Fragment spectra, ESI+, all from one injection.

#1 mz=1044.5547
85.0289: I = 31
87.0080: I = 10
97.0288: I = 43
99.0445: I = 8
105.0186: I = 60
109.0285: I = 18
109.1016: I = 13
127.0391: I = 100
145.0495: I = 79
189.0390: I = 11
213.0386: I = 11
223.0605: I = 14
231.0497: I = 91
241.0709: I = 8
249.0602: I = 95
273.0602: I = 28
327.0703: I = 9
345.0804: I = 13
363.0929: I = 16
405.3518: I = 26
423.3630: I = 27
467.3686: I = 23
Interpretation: By mass alone: 109.1016 C8H13+, 109.0285 C6H5O2+, 105.0186 C3H5O4+, 99.0445 C5H7O2+, 97.0288 C5H5O2+, 87.0080 C3H3O3+, 85.0289 C4H5O2+. RT = 7.4 min

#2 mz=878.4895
84.0449: I = 6 <C4H6NO+>
97.0288: I = 5 <C5H5O2+>
108.0446: I = 5 <C6H6NO+>
126.0551: I = 58 <C6H8NO2+>
168.0656: I = 28 <C8H10NO3+>
186.0763: I = 4
254.0659: I = 7 <C11H12NO6+>
272.0764: I = 26 <C11H14NO7+>
290.0868: I = 100 <C11H16NO8+>
344.0981: I = 3
368.0973: I = 11 <C16H18NO9+>
386.1078: I = 12 <C16H20NO10+>
Interpretation: Ion formula probably C46H72NO15+. Estimated probability 0.68. RT = 7.1 min

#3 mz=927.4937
73.0289: I = 14 <C3H5O2+>
85.0289: I = 47 <C4H5O2+>
95.0862: I = 13 <C7H11+>
97.0289: I = 29 <C5H5O2+>
107.0857: I = 15 <C8H11+>
115.0392: I = 19 <C5H7O3+>
121.1017: I = 13
125.0961: I = 37 <C8H13O+>
127.0392: I = 29
133.0495: I = 37 <C5H9O4+>
133.1009: I = 11
141.0909: I = 49 <C8H13O2+>
145.0495: I = 69
163.0601: I = 30 <C6H11O5+>
201.1639: I = 18
295.2418: I = 51 <C22H31+>
313.2519: I = 22 <C22H33O+>
333.2577: I = 17 <C25H33+>
377.2829: I = 20 <C27H37O+>
417.3146: I = 100 <C30H41O+>
435.3257: I = 80 <C30H43O2+>
453.3362: I = 49 <C30H45O3+>
Interpretation: Ion formula probably C47H75O18+. Estimated probability 0.84. RT = 7.3 min

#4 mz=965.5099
69.0342: I = 11 <C4H5O+>
85.0289: I = 60 <C4H5O2+>
97.0288: I = 36 <C5H5O2+>
99.0444: I = 10 <C5H7O2+>
105.0185: I = 42 <C3H5O4+>
109.0287: I = 25 <C6H5O2+>
115.0391: I = 11 <C5H7O3+>
127.0390: I = 100
145.0494: I = 71
159.0288: I = 20 <C6H7O5+>
187.1480: I = 14
201.1639: I = 17
213.0395: I = 16 <C9H9O6+>
215.1793: I = 11 <C16H23+>
217.1948: I = 14 <C16H25+>
231.0496: I = 64 <C9H11O7+>
249.0591: I = 28
273.0600: I = 19 <C11H13O8+>
405.3516: I = 80 <C30H45+>
423.3607: I = 29 <C30H47O+>
537.3937: I = 13 <C35H53O4+>
965.5104: I = 51 <C50H77O18+ precursor>
Interpretation: Ion formula probably C50H77O18+. Estimated probability 0.85. RT = 7.3 min

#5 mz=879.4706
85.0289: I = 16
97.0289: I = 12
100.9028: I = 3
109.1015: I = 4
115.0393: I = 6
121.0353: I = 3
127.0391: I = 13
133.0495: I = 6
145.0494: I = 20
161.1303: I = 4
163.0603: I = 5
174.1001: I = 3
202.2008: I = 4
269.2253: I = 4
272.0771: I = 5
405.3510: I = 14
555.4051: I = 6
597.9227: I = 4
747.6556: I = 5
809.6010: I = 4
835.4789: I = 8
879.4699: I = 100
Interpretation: Losses from the precursor: CO2 to 835.4789. By mass alone: 163.0603 C6H11O5+, 115.0393 C5H7O3+, 109.1015 C8H13+, 97.0289 C5H5O2+, 85.0289 C4H5O2+. Commonly read as 163.0603 (hexose oxonium), though other structures fit. RT = 7.1 min

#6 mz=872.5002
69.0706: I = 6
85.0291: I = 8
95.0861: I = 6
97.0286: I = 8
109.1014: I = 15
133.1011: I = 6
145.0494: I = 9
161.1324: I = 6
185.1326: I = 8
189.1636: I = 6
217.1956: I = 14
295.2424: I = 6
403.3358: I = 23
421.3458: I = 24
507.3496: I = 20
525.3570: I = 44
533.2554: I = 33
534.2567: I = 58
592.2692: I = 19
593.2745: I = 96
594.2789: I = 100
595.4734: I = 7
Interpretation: Ion formula probably C44H74NO16+. RT = 7.3 min

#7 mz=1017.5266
81.0705: I = 9 <C6H9+>
85.0289: I = 27 <C4H5O2+>
95.0859: I = 12 <C7H11+>
97.0289: I = 39 <C5H5O2+>
99.0444: I = 10 <C5H7O2+>
105.0186: I = 23 <C3H5O4+>
107.0857: I = 13 <C8H11+>
109.1015: I = 24 <C8H13+>
127.0391: I = 96
133.0494: I = 12 <C5H9O4+>
135.1167: I = 11
145.0495: I = 97
175.1480: I = 13
189.1636: I = 14 <C14H21+>
201.1638: I = 14
215.1796: I = 9 <C16H23+>
231.0498: I = 100 <C9H11O7+>
249.0604: I = 93 <C9H13O8+>
295.2425: I = 21 <C22H31+>
313.2526: I = 22 <C22H33O+>
421.3468: I = 49 <C30H45O+>
439.3565: I = 39 <C30H47O2+>
Interpretation: Likely formula C50H80O21 ([M+H]+, ion C50H81O21+). Estimated probability 0.89. RT = 7.1 min

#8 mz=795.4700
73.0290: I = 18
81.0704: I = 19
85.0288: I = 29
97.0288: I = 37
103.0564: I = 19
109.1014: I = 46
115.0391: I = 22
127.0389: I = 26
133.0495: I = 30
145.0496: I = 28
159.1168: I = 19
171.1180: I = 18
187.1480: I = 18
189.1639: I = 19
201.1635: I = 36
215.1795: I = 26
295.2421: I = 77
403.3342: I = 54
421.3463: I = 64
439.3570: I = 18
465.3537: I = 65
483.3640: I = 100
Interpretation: By mass alone: 115.0391 C5H7O3+, 109.1014 C8H13+, 97.0288 C5H5O2+, 85.0288 C4H5O2+, 81.0704 C6H9+, 73.0290 C3H5O2+. RT = 7.2 min

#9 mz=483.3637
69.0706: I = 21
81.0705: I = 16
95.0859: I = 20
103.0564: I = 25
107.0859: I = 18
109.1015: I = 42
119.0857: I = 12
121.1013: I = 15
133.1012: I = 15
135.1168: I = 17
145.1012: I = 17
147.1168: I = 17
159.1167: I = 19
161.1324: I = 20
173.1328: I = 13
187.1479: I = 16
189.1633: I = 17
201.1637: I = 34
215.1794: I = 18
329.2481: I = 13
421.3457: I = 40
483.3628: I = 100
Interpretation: Formula candidates: C35H47O+ (90% of fragment height). Assuming C35H47O+: fragments: 215.1794 C16H23+, 189.1633 C14H21+, 119.0857 C9H11+, 109.1015 C8H13+, 107.0859 C8H11+, 95.0859 C7H11+, 81.0705 C6H9+, 69.0706 C5H9+. RT = 7.0 min

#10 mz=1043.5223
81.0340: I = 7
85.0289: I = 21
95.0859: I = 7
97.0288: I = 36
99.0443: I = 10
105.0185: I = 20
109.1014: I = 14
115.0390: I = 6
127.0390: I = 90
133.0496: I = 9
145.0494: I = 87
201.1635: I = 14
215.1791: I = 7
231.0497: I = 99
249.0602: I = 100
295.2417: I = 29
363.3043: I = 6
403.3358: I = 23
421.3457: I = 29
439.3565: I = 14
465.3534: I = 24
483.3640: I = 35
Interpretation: By mass alone: 133.0496 C5H9O4+, 115.0390 C5H7O3+, 109.1014 C8H13+, 105.0185 C3H5O4+, 99.0443 C5H7O2+, 97.0288 C5H5O2+, 95.0859 C7H11+, 85.0289 C4H5O2+, 81.0340 C5H5O+. RT = 7.0 min

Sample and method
Organism or sample type: Thalictrum dioicum
Instrument: Orbitrap Fusion
Study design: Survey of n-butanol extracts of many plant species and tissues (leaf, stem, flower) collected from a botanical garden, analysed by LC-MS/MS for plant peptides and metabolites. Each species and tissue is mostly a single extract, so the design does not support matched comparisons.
Setting: botanical garden, adult live plants
Material: leaf
Dataset: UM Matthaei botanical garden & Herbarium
